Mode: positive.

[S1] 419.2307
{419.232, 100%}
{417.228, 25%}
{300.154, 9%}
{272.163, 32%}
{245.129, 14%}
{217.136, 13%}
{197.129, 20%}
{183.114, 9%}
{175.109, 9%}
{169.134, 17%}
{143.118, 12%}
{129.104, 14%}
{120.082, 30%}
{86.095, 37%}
Likely formula C21H30N4O5 ([M+H]+, ion C21H31N4O5+). tR 152 s.
Ranked candidates for C21H30N4O5 [M+H]+: CC(C)C(NC(=O)C1CCCN1C(=O)C(N)Cc1ccccc1)C(=O)NCC(=O)O (in silico), p=0.13; none of these, p=0.87
Assigned peaks: 300.154 = C13H22N3O5+ (loss of C8H9N); 272.163 = C17H22NO2+ (loss of C4H9N3O3); 245.129 = C14H17N2O2+ (loss of C7H14N2O3); 197.129 = C10H17N2O2+; 183.114 = C9H15N2O2+; 175.109 = C7H15N2O3+; 169.134 = C9H17N2O+; 143.118 = C7H15N2O+; 120.082 = C8H10N+; 86.095 = C5H12N+

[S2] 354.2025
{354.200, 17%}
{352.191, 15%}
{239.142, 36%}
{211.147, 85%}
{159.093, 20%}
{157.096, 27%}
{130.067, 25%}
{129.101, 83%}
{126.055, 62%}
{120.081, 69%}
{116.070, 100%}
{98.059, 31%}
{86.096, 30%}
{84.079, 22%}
Ion formula probably C17H28N3O5+. A better scan would help confirm this. tR 173 s.
Assigned peaks: 354.200 = C17H28N3O5+ (precursor); 211.147 = C16H19+ (loss of CH9N3O5); 157.096 = C7H13N2O2+ (loss of C10H15NO3); 130.067 = C9H8N+; 129.101 = C6H13N2O+; 126.055 = C6H8NO2+; 120.081 = C8H10N+; 116.070 = C5H10NO2+; 98.059 = C5H8NO+; 86.096 = C5H12N+; 84.079 = C5H10N+

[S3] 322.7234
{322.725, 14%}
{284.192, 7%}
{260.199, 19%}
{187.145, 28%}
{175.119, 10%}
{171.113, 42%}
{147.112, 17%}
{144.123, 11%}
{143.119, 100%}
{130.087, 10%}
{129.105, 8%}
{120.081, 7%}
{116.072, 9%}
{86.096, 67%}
Low-mass fragments fit 120.081 C8H10N+, 116.072 C5H10NO2+, 86.096 C5H12N+. Often a marker: 86.096 (leucine or isoleucine immonium); isomers are possible. tR 173 s.

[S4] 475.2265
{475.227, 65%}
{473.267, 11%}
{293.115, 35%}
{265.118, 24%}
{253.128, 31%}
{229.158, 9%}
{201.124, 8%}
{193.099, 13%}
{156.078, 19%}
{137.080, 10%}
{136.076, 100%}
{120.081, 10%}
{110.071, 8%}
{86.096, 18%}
Low-mass fragments fit 86.096 C5H12N+. Often a marker: 86.096 (leucine or isoleucine immonium); isomers are possible. tR 157 s.

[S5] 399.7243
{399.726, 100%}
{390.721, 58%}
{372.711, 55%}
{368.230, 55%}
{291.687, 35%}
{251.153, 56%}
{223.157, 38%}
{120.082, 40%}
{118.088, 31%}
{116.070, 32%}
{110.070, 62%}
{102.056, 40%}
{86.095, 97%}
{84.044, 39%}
Losses from the precursor: HCN to 372.711. Low-mass fragments fit 116.070 C5H10NO2+, 102.056 C4H8NO2+. tR 170 s.

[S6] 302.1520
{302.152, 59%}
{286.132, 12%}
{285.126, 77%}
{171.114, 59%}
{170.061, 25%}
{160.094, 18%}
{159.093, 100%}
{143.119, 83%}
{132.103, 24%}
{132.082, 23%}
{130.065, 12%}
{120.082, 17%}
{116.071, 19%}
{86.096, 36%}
[M+H]+ of C16H19N3O3; probably trp-pro, NC(Cc1c[nH]c2ccccc12)C(=O)N1CCCC1C(=O)O or a near isomer. tR 150 s.
Ranked candidates for C16H19N3O3 [M+H]+: trp-pro, NC(Cc1c[nH]c2ccccc12)C(=O)N1CCCC1C(=O)O, p=0.78; none of these, p=0.22
Assigned peaks: 302.152 = C16H20N3O3+ (precursor); 285.126 = C16H17N2O3+ (loss of NH3); 171.114 = C8H15N2O2+ (loss of C8H5NO); 170.061 = C11H8NO+ (loss of C5H12N2O2); 159.093 = C10H11N2+ (loss of C6H9NO3); 143.119 = C7H15N2O+ (loss of C9H5NO2); 132.103 = C6H14NO2+ (loss of C10H6N2O); 132.082 = C9H10N+ (loss of C7H10N2O3); 130.065 = C9H8N+ (loss of C7H12N2O3); 120.082 = C8H10N+ (loss of C8H10N2O3); 116.071 = C5H10NO2+ (loss of C11H10N2O); 86.096 = C5H12N+

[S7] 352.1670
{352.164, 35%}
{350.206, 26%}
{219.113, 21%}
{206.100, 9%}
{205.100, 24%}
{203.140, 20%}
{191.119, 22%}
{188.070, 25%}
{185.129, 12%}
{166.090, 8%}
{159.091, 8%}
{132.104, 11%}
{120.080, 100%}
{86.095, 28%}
[M+H]+ of C20H21N3O3; probably H-phe-trp-oh, NC(Cc1ccccc1)C(=O)NC(Cc1c[nH]c2ccccc12)C(=O)O or a near isomer. Likely class: Carboxylic acids and derivatives. tR 181 s.
Ranked candidates for C20H21N3O3 [M+H]+: H-phe-trp-oh, NC(Cc1ccccc1)C(=O)NC(Cc1c[nH]c2ccccc12)C(=O)O, p=0.74; none of these, p=0.26
Assigned peaks: 352.164 = C20H22N3O3+ (precursor); 219.113 = C12H15N2O2+ (loss of C8H7NO); 205.100 = C16H13+ (loss of C4H9N3O3); 191.119 = C11H15N2O+ (loss of C9H7NO2); 188.070 = C11H10NO2+ (loss of C9H12N2O); 159.091 = C10H11N2+ (loss of C10H11NO3); 120.080 = C8H10N+; 86.095 = C5H12N+

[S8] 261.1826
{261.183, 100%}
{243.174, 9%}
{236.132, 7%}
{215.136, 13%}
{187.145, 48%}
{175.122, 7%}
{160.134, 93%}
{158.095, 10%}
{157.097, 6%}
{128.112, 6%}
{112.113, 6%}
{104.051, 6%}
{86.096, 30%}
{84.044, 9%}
Likely formula C12H24N2O4 ([M+H]+, ion C12H25N2O4+). tR 166 s.
Assigned peaks: 261.183 = C12H25N2O4+ (precursor); 187.145 = C9H19N2O2+ (loss of C3H6O2); 175.122 = C11H15N2+ (loss of CH10O4); 160.134 = C8H18NO2+ (loss of C4H7NO2); 158.095 = C11H12N+ (loss of CH13NO4); 157.097 = C7H13N2O2+ (loss of C5H12O2); 112.113 = C7H14N+ (loss of C5H11NO4); 104.051 = C7H6N+ (loss of C5H19NO4); 86.096 = C5H12N+ (loss of C7H13NO4); 84.044 = C4H6NO+ (loss of C8H19NO3)

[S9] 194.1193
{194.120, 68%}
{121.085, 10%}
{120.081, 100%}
Low-mass fragments fit 120.081 C8H10N+. Often a marker: 120.081 (phenylalanine immonium); isomers are possible. Ranked ion formulas (unconfirmed): C11H16NO2+, score 0.41. tR 149 s.

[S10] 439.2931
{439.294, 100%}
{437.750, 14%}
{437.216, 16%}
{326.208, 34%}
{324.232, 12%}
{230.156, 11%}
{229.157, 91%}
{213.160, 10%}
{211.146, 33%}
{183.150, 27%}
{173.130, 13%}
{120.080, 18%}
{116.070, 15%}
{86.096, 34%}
Likely formula C22H38N4O5 ([M+H]+, ion C22H39N4O5+). A better scan would help confirm this. tR 181 s.
Ranked candidates for C22H38N4O5 [M+H]+: CCC(C)C(N)C(=O)N1CCCC1C(=O)NC(CC(C)C)C(=O)N1CCCC1C(=O)O (in silico), p=0.06; CC(C)CC(N)C(=O)N1CCCC1C(=O)NC(CC(C)C)C(=O)N1CCCC1C(=O)O (in silico), p=0.06; CCC(C)C(NC(=O)C1CCCN1C(=O)C(N)CC(C)C)C(=O)N1CCCC1C(=O)O (in silico), p=0.04; none of these, p=0.84
Assigned peaks: 439.294 = C22H39N4O5+ (precursor); 326.208 = C16H28N3O4+ (loss of C6H11NO); 230.156 = C15H20NO+; 213.160 = C11H21N2O2+; 211.146 = C11H19N2O2+; 183.150 = C10H19N2O+; 173.130 = C8H17N2O2+; 120.080 = C8H10N+; 116.070 = C5H10NO2+; 86.096 = C5H12N+

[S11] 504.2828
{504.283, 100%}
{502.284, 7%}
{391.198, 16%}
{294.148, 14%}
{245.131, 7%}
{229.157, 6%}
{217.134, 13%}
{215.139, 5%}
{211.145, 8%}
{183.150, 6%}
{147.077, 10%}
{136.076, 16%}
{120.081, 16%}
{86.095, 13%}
Likely formula C25H37N5O6 ([M+H]+, ion C25H38N5O6+). A better scan would help confirm this. tR 168 s.
Assigned peaks: 504.283 = C25H38N5O6+ (precursor); 294.148 = C19H20NO2+; 245.131 = C19H17+; 217.134 = C13H17N2O+; 215.139 = C10H19N2O3+; 211.145 = C11H19N2O2+; 183.150 = C10H19N2O+; 147.077 = C5H11N2O3+; 136.076 = C8H10NO+; 120.081 = C8H10N+; 86.095 = C5H12N+

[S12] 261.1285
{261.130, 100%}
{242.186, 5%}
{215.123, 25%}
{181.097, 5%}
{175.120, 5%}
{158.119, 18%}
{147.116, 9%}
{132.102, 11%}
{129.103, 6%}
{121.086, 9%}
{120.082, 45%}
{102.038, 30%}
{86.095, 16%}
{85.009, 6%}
Losses from the precursor: CH2O2 to 215.123. tR 158 s.

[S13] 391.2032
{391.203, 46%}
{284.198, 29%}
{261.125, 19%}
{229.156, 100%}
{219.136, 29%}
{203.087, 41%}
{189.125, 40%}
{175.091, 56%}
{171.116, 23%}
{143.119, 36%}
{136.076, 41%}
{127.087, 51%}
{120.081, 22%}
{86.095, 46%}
Likely formula C16H30N4O5S ([M+H]+, ion C16H31N4O5S+). tR 150 s.
Ranked candidates for C16H30N4O5S [M+H]+: CCC(C)C(NC(=O)CNC(=O)C(CCSC)NC(=O)C(C)N)C(=O)O (in silico), p=0.06; CCC(C)C(NC(=O)CNC(=O)C(CCSC)NC(=O)CCN)C(=O)O, p=0.06; none of these, p=0.88
Assigned peaks: 391.203 = C16H31N4O5S+ (precursor); 284.198 = C14H26N3O3+ (loss of C2H5NO2S); 229.156 = C11H21N2O3+ (loss of C5H10N2O2S); 219.136 = C9H19N2O4+ (loss of C7H12N2OS); 189.125 = C8H17N2O3+; 175.091 = C7H15N2OS+; 171.116 = C13H15+; 143.119 = C7H15N2O+; 136.076 = C8H10NO+; 127.087 = C6H11N2O+; 120.081 = C8H10N+; 86.095 = C5H12N+

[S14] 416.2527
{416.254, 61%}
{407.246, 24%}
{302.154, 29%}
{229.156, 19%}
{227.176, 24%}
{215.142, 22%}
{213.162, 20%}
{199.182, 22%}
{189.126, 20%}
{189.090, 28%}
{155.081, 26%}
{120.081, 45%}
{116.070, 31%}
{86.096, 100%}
Low-mass fragments fit 116.070 C5H10NO2+, 86.096 C5H12N+. Often a marker: 86.096 (leucine or isoleucine immonium); isomers are possible. tR 166 s.

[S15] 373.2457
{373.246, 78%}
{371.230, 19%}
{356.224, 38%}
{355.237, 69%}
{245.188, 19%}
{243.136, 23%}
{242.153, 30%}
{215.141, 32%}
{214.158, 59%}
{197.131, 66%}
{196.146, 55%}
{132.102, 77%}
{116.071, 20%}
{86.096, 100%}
[M+H]+ of C17H32N4O5; a weak lead is Gln-Leu-Ile, CCC(C)C(NC(=O)C(CC(C)C)NC(=O)C(N)CCC(N)=O)C(=O)O or something close to it. tR 153 s.
Ranked candidates for C17H32N4O5 [M+H]+: Gln-Leu-Leu, CC(C)CC(NC(=O)C(CC(C)C)NC(=O)C(N)CCC(N)=O)C(=O)O, p=0.06; Gln-Ile-Leu, CCC(C)C(NC(=O)C(N)CCC(N)=O)C(=O)NC(CC(C)C)C(=O)O, p=0.04; Gln-Leu-Ile, CCC(C)C(NC(=O)C(CC(C)C)NC(=O)C(N)CCC(N)=O)C(=O)O, p=0.03; none of these, p=0.87
Assigned peaks: 373.246 = C17H33N4O5+ (precursor); 355.237 = C17H31N4O4+ (loss of H2O); 245.188 = C12H25N2O3+ (loss of C5H8N2O2); 215.141 = C15H19O+ (loss of C2H14N4O4); 214.158 = C15H20N+ (loss of C2H13N3O5); 197.131 = C15H17+ (loss of C2H16N4O5); 132.102 = C6H14NO2+; 116.071 = C5H10NO2+; 86.096 = C5H12N+

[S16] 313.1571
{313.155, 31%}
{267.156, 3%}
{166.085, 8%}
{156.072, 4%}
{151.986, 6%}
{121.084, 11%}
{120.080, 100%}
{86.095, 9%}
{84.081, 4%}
[M+H]+ of C18H20N2O3; a weak lead is Phe-Phe, NC(Cc1ccccc1)C(=O)NC(Cc1ccccc1)C(=O)O or something close to it. A better scan would help confirm this. tR 171 s.
Ranked candidates for C18H20N2O3 [M+H]+: Phe-Phe, NC(Cc1ccccc1)C(=O)NC(Cc1ccccc1)C(=O)O, p=0.52; none of these, p=0.48
Assigned peaks: 313.155 = C18H21N2O3+ (precursor); 166.085 = C9H12NO2+ (loss of C9H9NO); 120.080 = C8H10N+ (loss of C10H11NO3)

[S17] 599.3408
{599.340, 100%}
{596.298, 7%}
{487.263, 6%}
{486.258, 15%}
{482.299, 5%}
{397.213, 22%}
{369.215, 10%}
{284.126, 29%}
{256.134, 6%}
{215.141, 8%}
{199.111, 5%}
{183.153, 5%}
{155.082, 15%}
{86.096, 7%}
Likely formula C27H46N6O9 ([M+H]+, ion C27H47N6O9+). tR 160 s.
Assigned peaks: 599.340 = C27H47N6O9+ (precursor); 482.299 = C23H40N5O6+ (loss of C4H7NO3); 256.134 = C16H18NO2+; 215.141 = C10H19N2O3+; 199.111 = C14H15O+; 155.082 = C7H11N2O2+; 86.096 = C5H12N+

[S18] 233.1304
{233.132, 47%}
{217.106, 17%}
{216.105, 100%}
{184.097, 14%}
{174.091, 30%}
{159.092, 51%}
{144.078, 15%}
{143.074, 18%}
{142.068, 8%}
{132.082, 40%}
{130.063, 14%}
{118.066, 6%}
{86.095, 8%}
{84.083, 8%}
The ion is C13H17N2O2+. A better scan would help confirm this. tR 172 s.

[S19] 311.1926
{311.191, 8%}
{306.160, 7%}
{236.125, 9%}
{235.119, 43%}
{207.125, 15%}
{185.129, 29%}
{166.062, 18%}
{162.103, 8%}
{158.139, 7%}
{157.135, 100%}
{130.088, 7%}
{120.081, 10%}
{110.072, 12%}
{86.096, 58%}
Low-mass fragments fit 157.135 C8H17N2O+, 120.081 C8H10N+, 86.096 C5H12N+. Often a marker: 86.096 (leucine or isoleucine immonium); isomers are possible. tR 149 s.

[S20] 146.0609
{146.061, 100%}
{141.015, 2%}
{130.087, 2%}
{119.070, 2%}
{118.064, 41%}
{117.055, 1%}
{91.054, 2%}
The ion is C9H8NO+. A better scan would help confirm this. tR 180 s.
Assigned peaks: 146.061 = C9H8NO+ (precursor); 118.064 = C8H8N+ (loss of CO)

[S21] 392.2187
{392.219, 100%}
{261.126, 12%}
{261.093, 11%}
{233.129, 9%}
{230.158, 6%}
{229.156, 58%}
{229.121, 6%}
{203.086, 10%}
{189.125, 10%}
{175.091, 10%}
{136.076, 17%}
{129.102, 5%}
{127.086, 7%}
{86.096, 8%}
[M+H]+ of C20H29N3O5; a weak lead is Tyr-Pro-Ile, CCC(C)C(NC(=O)C1CCCN1C(=O)C(N)Cc1ccc(O)cc1)C(=O)O or something close to it. tR 151 s.
Ranked candidates for C20H29N3O5 [M+H]+: Tyr-Pro-Ile, CCC(C)C(NC(=O)C1CCCN1C(=O)C(N)Cc1ccc(O)cc1)C(=O)O, p=0.08; Tyr-Pro-Leu, CC(C)CC(NC(=O)C1CCCN1C(=O)C(N)Cc1ccc(O)cc1)C(=O)O, p=0.07; none of these, p=0.85
Assigned peaks: 392.219 = C20H30N3O5+ (precursor); 233.129 = C13H17N2O2+ (loss of C7H13NO3); 229.156 = C11H21N2O3+ (loss of C9H9NO2); 229.121 = C15H17O2+ (loss of C5H13N3O3); 203.086 = C16H11+ (loss of C4H19N3O5); 136.076 = C8H10NO+; 129.102 = C6H13N2O+; 127.086 = C6H11N2O+; 86.096 = C5H12N+

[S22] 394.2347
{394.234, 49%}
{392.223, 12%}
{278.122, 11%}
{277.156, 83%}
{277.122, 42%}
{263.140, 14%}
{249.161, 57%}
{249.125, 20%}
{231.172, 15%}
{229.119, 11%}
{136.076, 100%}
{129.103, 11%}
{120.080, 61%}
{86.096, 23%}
[M+H]+ of C20H31N3O5; a weak lead is Tyr-Val-Ile, CCC(C)C(NC(=O)C(NC(=O)C(N)Cc1ccc(O)cc1)C(C)C)C(=O)O or something close to it. tR 159 s.
Assigned peaks: 394.234 = C20H32N3O5+ (precursor); 277.156 = C15H21N2O3+ (loss of C5H11NO2); 263.140 = C14H19N2O3+ (loss of C6H13NO2); 249.161 = C14H21N2O2+ (loss of C6H11NO3); 231.172 = C11H23N2O3+ (loss of C9H9NO2); 229.119 = C10H17N2O4+ (loss of C10H15NO); 136.076 = C8H10NO+; 129.103 = C6H13N2O+; 120.080 = C8H10N+; 86.096 = C5H12N+

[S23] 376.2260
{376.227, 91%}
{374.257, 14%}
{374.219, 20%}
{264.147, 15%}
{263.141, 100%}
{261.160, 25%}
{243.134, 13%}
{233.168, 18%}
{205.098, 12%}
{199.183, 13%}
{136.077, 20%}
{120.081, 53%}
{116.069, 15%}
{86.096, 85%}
Ion formula probably C20H30N3O4+. tR 177 s.
Ranked candidates for C20H29N3O4 [M+H]+: Ile-Phe-Pro, CCC(C)C(N)C(=O)NC(Cc1ccccc1)C(=O)N1CCCC1C(=O)O, p=0.22; Leu-Phe-Pro, CC(C)CC(N)C(=O)NC(Cc1ccccc1)C(=O)N1CCCC1C(=O)O, p=0.16; Leu-Pro-Phe, CC(C)CC(N)C(=O)N1CCCC1C(=O)NC(Cc1ccccc1)C(=O)O, p=0.06; none of these, p=0.56
Assigned peaks: 376.227 = C20H30N3O4+ (precursor); 261.160 = C15H21N2O2+ (loss of C5H9NO2); 243.134 = C11H19N2O4+ (loss of C9H11N); 205.098 = C11H13N2O2+ (loss of C9H17NO2); 136.077 = C8H10NO+; 120.081 = C8H10N+; 116.069 = C5H10NO2+; 86.096 = C5H12N+

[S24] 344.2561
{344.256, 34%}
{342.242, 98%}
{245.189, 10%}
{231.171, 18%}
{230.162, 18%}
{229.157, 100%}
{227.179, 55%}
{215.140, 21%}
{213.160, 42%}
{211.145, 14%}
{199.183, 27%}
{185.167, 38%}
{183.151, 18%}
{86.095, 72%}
[M+H]+ of C17H33N3O4; a weak lead is Leu-Ile-Val, CCC(C)C(NC(=O)C(N)CC(C)C)C(=O)NC(C(=O)O)C(C)C or something close to it. tR 163 s.
Assigned peaks: 344.256 = C17H34N3O4+ (precursor); 231.171 = C11H23N2O3+ (loss of C6H11NO); 215.140 = C10H19N2O3+ (loss of C7H15NO); 213.160 = C11H21N2O2+ (loss of C6H13NO2); 211.145 = C11H19N2O2+ (loss of C6H15NO2); 183.151 = C10H19N2O+ (loss of C7H15NO3); 86.095 = C5H12N+

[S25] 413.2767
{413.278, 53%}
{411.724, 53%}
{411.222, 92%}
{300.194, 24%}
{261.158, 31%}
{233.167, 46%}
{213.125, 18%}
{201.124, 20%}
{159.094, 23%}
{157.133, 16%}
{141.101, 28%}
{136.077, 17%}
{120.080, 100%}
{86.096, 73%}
Likely formula C20H36N4O5 ([M+H]+, ion C20H37N4O5+). A better scan would help confirm this. tR 177 s.
Assigned peaks: 413.278 = C20H37N4O5+ (precursor); 233.167 = C14H21N2O+ (loss of C6H16N2O4); 213.125 = C10H17N2O3+; 201.124 = C9H17N2O3+; 157.133 = C8H17N2O+; 141.101 = C7H13N2O+; 136.077 = C8H10NO+; 120.080 = C8H10N+; 86.096 = C5H12N+

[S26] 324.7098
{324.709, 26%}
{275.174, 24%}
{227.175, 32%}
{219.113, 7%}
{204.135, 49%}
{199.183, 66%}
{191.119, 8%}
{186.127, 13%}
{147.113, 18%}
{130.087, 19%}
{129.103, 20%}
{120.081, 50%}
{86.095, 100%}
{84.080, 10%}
Low-mass fragments fit 120.081 C8H10N+, 86.095 C5H12N+, 84.080 C5H10N+. Often a marker: 120.081 (phenylalanine immonium), 86.095 (leucine or isoleucine immonium); isomers are possible. tR 156 s.

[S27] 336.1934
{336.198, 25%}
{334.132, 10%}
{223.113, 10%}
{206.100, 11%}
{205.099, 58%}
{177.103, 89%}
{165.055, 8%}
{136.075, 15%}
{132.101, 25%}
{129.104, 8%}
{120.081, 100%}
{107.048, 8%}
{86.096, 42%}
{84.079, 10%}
Likely formula C17H25N3O4 ([M+H]+, ion C17H26N3O4+). tR 169 s.
Ranked candidates for C17H25N3O4 [M+H]+: Gly-Phe-Leu, CC(C)CC(NC(=O)C(Cc1ccccc1)NC(=O)CN)C(=O)O, p=0.19; Gly-Phe-Ile, CCC(C)C(NC(=O)C(Cc1ccccc1)NC(=O)CN)C(=O)O, p=0.09; none of these, p=0.72
Assigned peaks: 223.113 = C16H15O+ (loss of CH11N3O3); 205.099 = C11H13N2O2+ (loss of C6H13NO2); 177.103 = C10H13N2O+ (loss of C7H13NO3); 165.055 = C9H9O3+ (loss of C8H17N3O); 136.075 = C8H10NO+; 132.101 = C6H14NO2+; 129.104 = C6H13N2O+; 120.081 = C8H10N+; 86.096 = C5H12N+; 84.079 = C5H10N+

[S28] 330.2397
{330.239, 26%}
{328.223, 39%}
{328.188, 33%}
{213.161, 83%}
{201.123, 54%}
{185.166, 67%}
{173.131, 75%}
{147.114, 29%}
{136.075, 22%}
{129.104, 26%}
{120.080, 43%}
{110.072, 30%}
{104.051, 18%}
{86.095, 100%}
Likely formula C16H31N3O4 ([M+H]+, ion C16H32N3O4+). A better scan would help confirm this. tR 154 s.
Assigned peaks: 330.239 = C16H32N3O4+ (precursor); 213.161 = C11H21N2O2+ (loss of C5H11NO2); 201.123 = C9H17N2O3+ (loss of C7H15NO); 185.166 = C10H21N2O+ (loss of C6H11NO3); 173.131 = C13H17+ (loss of C3H15N3O4); 147.114 = C6H15N2O2+ (loss of C10H17NO2); 136.075 = C8H10NO+ (loss of C8H22N2O3); 120.080 = C8H10N+; 110.072 = C5H8N3+; 86.095 = C5H12N+

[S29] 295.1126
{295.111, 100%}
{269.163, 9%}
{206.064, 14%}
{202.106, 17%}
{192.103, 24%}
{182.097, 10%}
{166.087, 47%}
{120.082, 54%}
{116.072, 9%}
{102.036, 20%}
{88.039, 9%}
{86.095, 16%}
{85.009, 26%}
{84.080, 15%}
Ion formula probably C14H19N2O3S+. tR 181 s.
Assigned peaks: 295.111 = C14H19N2O3S+ (precursor); 206.064 = C11H12NOS+ (loss of C3H7NO2); 182.097 = C13H12N+ (loss of CH7NO3S); 166.087 = C9H12NO2+ (loss of C5H7NOS); 120.082 = C8H10N+ (loss of C6H9NO3S); 116.072 = C5H10NO2+ (loss of C9H9NOS); 102.036 = C4H8NS+ (loss of C10H11NO3); 88.039 = C3H6NO2+; 84.080 = C5H10N+

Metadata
Species: Mus musculus
Mass spectrometer: maXis
This injection: strain: C57Bl/6; genotype: Iga knockout; time: 11 months; method: reverse phase C18, ESI positive, maXis Impact HD; antibiotics: none; health: obese no IgA; extract: ethanol-water (9:1); material: feces; treatment: high-fat diet
Title: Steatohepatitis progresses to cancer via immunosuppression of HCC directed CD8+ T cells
